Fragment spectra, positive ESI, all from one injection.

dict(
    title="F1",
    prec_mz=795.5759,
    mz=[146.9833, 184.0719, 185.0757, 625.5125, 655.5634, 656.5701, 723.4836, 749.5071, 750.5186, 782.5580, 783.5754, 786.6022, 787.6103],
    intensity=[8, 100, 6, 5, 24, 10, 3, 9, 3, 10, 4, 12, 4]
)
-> Best ion formula, uncertain: C45H81NO8P+. Eluted at 7.9 min.

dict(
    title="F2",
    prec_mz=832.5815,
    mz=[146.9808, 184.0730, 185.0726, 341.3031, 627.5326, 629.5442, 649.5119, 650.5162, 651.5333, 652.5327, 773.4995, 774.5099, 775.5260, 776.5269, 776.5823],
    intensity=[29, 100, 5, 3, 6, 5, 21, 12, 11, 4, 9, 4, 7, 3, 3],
    ann=["C2H5NaO4P+", "", "", "", "", "", "", "", "", "", "", "", "C43H77NaO8P+", "", ""]
)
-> Best ion formula, uncertain: C46H84NNaO8P+. Likely class: Glycerophospholipids. Confidence 0.61. Eluted at 8.4 min.

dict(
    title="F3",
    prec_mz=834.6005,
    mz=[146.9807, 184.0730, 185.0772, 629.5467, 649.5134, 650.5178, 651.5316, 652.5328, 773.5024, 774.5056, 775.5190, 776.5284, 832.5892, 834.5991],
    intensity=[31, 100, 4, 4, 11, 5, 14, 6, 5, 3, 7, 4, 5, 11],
    ann=["", "", "", "", "", "", "", "", "", "", "C45H76O8P+", "", "", "C48H85NO8P+ (precursor)"]
)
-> Likely the lipid PC 40:6 (C48H84NO8P, [M+H]+). A better scan would help confirm this. Confidence 0.90. Eluted at 8.5 min.

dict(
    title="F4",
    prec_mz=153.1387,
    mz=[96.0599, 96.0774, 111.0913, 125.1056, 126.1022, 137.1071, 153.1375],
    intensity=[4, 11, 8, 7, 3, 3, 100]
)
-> Composition C9H17N2+; not identified further. Eluted at 8.5 min.

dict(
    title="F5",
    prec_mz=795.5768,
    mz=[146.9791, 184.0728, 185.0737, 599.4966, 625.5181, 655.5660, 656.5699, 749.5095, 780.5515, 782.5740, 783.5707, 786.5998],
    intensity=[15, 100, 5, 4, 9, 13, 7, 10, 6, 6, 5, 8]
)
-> Best ion formula, uncertain: C45H81NO8P+. Eluted at 8.5 min.

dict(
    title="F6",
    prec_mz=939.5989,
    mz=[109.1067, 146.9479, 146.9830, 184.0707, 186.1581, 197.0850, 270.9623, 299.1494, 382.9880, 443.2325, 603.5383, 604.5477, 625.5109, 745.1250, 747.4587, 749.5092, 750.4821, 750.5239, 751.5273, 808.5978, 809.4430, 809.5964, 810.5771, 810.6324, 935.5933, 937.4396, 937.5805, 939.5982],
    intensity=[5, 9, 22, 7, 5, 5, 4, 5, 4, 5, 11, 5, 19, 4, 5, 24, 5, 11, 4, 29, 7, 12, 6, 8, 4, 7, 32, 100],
    ann=["", "C3O5P+", "", "", "", "", "", "C15H23O6+", "", "", "C39H71O4+", "", "", "", "", "", "", "", "", "", "", "", "", "", "", "", "", "C49H89NaO13P+ (precursor)"]
)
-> Best ion formula, uncertain: C49H89NaO13P+. A better scan would help confirm this. Confidence 0.72. Eluted at 8.7 min.

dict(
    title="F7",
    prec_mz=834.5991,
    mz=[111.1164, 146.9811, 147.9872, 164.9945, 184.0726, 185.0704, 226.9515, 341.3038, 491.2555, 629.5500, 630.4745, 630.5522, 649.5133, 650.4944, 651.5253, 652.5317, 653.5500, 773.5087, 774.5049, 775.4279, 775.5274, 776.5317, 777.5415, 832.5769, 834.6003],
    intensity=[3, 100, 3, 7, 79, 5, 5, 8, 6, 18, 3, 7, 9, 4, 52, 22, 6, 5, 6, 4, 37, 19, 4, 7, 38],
    ann=["", "", "", "C4H6O5P+", "", "", "", "C21H41O3+", "C27H40O6P+", "C41H73O4+", "", "", "", "", "", "", "", "", "", "", "C45H76O8P+", "", "", "", "C48H85NO8P+ (precursor)"]
)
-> Composition C48H85NO8P+; not identified further. A better scan would help confirm this. Confidence 0.96. Eluted at 9.0 min.

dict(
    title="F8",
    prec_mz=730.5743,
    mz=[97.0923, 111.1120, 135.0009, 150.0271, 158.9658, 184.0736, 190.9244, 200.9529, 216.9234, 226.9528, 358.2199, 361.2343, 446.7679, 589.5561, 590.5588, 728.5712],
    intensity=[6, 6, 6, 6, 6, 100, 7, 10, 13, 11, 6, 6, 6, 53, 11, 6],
    ann=["", "", "", "", "", "", "", "", "", "", "", "C22H33O4+", "", "C39H73O3+", "", ""]
)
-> Best ion formula, uncertain: C41H81NO7P+. A better scan would help confirm this. Confidence 0.71. Eluted at 9.0 min.

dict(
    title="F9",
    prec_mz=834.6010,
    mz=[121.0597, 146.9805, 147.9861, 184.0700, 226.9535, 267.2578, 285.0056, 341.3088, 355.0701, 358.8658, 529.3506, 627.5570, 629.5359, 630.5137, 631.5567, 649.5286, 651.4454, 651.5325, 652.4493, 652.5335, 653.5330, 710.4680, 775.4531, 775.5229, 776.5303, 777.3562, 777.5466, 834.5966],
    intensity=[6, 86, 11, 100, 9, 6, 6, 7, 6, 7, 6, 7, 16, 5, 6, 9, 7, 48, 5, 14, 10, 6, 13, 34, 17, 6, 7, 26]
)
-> Best ion formula, uncertain: C48H85NO8P+. A better scan would help confirm this. Eluted at 9.5 min.

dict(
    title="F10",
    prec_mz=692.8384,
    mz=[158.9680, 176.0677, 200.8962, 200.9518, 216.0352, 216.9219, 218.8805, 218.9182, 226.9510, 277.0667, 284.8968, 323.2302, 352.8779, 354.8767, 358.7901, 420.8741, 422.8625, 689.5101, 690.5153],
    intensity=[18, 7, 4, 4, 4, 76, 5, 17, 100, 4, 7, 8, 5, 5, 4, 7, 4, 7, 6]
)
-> Likely inorganic or metal-containing ion. Confidence 0.80. Eluted at 9.7 min.

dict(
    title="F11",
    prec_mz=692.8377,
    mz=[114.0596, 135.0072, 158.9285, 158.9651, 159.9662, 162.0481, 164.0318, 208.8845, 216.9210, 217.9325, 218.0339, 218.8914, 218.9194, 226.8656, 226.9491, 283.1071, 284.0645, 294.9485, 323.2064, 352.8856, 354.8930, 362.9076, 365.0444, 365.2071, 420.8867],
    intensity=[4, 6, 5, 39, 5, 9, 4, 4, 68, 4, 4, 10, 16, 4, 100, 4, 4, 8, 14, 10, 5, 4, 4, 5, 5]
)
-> Likely inorganic or metal-containing ion. Confidence 0.80. Eluted at 9.8 min.

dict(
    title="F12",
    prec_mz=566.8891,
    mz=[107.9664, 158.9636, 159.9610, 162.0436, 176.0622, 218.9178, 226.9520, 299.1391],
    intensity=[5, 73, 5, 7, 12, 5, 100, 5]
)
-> Reads as salt cluster ion (C8O8F12Na5+). Confidence 0.86. Eluted at 9.8 min.

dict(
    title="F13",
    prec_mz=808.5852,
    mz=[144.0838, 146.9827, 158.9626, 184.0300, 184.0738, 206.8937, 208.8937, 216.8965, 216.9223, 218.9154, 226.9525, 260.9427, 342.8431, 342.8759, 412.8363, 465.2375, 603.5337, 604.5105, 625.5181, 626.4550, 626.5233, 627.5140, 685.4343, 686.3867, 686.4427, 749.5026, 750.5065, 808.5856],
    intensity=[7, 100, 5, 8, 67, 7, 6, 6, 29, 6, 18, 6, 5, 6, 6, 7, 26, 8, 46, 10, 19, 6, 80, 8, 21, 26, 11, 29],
    ann=["", "C4H4O4P+", "", "", "", "", "", "", "", "", "", "", "", "", "", "C25H38O6P+", "C39H71O4+", "", "", "C35H65NO6P+", "", "", "", "", "", "", "", "C46H83NO8P+ (precursor)"]
)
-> Likely the lipid PC 38:5 (C46H82NO8P, [M+H]+). Confidence 0.76. Eluted at 9.9 min.

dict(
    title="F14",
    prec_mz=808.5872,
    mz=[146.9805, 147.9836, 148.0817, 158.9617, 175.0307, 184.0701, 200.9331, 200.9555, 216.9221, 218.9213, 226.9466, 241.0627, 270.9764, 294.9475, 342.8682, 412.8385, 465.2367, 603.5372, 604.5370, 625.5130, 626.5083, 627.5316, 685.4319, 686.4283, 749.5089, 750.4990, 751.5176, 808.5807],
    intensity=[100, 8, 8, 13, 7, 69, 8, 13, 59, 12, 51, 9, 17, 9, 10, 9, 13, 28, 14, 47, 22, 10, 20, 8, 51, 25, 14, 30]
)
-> Best ion formula, uncertain: C46H83NO8P+. Eluted at 9.9 min.

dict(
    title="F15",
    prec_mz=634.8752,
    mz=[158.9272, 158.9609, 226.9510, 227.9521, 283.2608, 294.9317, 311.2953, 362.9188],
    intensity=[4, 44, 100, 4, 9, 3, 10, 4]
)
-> Likely inorganic or metal-containing ion. Confidence 0.80. Eluted at 10.3 min.

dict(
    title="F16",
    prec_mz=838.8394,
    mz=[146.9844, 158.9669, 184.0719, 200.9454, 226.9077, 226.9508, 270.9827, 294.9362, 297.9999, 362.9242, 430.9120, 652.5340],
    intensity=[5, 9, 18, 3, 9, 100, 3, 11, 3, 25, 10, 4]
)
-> Reads as salt cluster ion (C12H8O20F6Na11+). Confidence 0.89. Eluted at 10.3 min.

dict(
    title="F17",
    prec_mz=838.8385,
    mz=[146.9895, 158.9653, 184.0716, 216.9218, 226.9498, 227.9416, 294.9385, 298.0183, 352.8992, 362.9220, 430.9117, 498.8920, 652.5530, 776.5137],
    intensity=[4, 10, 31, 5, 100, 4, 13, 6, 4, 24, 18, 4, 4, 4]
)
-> Reads as salt cluster ion (C9H8O17F12P2Na7+). Confidence 0.76. Eluted at 10.3 min.

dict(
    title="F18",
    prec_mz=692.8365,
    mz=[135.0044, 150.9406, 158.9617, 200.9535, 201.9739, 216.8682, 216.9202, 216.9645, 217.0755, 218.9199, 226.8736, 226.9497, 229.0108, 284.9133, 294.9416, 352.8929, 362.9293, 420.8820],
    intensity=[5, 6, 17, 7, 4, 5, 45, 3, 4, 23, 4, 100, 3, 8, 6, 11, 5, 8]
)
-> Likely inorganic or metal-containing ion. Confidence 0.80. Eluted at 10.3 min.

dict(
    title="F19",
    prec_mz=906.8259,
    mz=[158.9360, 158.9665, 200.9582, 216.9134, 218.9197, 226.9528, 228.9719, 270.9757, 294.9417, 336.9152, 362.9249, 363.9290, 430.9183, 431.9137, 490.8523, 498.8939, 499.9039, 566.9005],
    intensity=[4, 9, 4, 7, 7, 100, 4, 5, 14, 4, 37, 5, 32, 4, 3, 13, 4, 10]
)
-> Reads as salt cluster ion (C13H13O26Na14+). Confidence 0.90. Eluted at 10.4 min.

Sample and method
Source given for the study: animalia
Mass spectrometer: maXis
Preparation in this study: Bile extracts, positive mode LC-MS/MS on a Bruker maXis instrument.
Material: bile
Method: positive mode LC-MS/MS, maXis
Dataset: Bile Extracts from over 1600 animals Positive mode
